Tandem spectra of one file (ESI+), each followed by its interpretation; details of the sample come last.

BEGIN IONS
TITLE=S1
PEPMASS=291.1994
79.0532 282 C6H7+
91.0530 293 C7H7+
95.0842 299 C7H11+
105.0692 999 C8H9+
107.0497 305 C7H7O+
117.0696 706 C9H9+
119.0853 518 C9H11+
129.0688 485 C10H9+
133.0632 323
135.1161 244 C10H15+
147.1165 262 C11H15+
149.0224 305 C8H5O3+
161.1317 448 C12H17+
231.1729 282 C16H23O+
END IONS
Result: Ion formula probably C18H27O3+. RT 9.8 min.

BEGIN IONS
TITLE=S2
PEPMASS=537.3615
91.0550 520 C7H7+
95.0841 540
105.0686 755 C8H9+
115.0391 591 C5H7O3+
117.0678 469
119.0854 999 C9H11+
129.0688 623 C10H9+
131.0840 517
133.1003 591 C10H13+
135.1167 505 C10H15+
143.0851 598 C11H11+
189.1651 723
503.3126 977
521.3297 842
END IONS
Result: Ion formula probably C32H50NaO5+. Another ion of the same compound would help confirm this. RT 9.9 min.

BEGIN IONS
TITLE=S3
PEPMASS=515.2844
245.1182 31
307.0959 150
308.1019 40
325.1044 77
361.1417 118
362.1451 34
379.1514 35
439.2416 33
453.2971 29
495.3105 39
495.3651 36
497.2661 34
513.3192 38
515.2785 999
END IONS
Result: Losses from the precursor: H2O to 497.2661. RT 10.1 min.

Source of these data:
Sample origin: Stachybotrys
Instrument: Xevo G2 Q-Tof
Dataset: Stachybotrys at
